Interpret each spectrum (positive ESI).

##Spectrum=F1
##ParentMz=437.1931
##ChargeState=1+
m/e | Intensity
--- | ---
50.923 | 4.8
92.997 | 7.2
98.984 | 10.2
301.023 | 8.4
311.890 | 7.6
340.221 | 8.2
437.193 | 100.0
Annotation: Ion formula probably C24H30NaO6+. Eluted at 6.1 min.

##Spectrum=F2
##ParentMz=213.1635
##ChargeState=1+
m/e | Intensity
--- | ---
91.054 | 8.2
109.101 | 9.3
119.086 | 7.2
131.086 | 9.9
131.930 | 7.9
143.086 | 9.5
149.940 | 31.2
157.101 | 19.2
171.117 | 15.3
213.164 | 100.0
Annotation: Ion formula probably C16H21+. Confidence 0.64. Eluted at 6.7 min.
Peak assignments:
  91.054: C7H7+
  109.101: C8H13+
  119.086: C9H11+ loss of C7H10
  131.086: C10H11+ loss of C6H10
  143.086: C11H11+ loss of C5H10
  157.101: C12H13+ loss of C4H8
  171.117: C13H15+ loss of C3H6
  213.164: precursor

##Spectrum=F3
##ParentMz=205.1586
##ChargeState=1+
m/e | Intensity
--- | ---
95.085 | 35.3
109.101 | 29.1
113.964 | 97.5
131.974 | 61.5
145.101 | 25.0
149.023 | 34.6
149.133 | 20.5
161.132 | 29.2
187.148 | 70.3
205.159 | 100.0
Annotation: Ion formula C14H21O+; adduct and structure open. Confidence 0.99. Eluted at 6.8 min.
Peak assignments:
  95.085: C7H11+
  109.101: C8H13+ loss of C6H8O
  145.101: C11H13+ loss of C3H8O
  149.133: C11H17+ loss of C3H4O
  161.132: C12H17+ loss of C2H4O
  187.148: C14H19+ loss of H2O
  205.159: precursor

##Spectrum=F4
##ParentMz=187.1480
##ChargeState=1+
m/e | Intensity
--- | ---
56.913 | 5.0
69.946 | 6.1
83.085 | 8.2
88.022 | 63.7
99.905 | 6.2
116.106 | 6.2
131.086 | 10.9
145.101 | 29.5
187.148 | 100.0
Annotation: Ion formula C14H19+; adduct and structure open. A better scan would help confirm this. Eluted at 6.8 min.

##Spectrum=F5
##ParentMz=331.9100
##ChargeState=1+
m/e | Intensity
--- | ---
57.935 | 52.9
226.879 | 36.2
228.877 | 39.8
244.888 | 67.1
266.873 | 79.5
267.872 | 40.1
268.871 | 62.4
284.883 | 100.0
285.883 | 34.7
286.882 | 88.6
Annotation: Reads as inorganic or metal-containing ion. Confidence 0.80. Eluted at 11.9 min.

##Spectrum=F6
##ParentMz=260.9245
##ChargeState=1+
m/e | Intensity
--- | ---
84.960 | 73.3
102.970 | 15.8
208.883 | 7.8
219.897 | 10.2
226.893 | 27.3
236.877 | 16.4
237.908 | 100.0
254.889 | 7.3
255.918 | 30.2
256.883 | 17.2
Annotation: Reads as inorganic or metal-containing ion. Confidence 0.80. Eluted at 12.1 min.

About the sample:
MS platform: Q Exactive
Run type: standard
Material: lithocholic acid
Method: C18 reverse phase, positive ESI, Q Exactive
Project: ONR Primary Bile acids
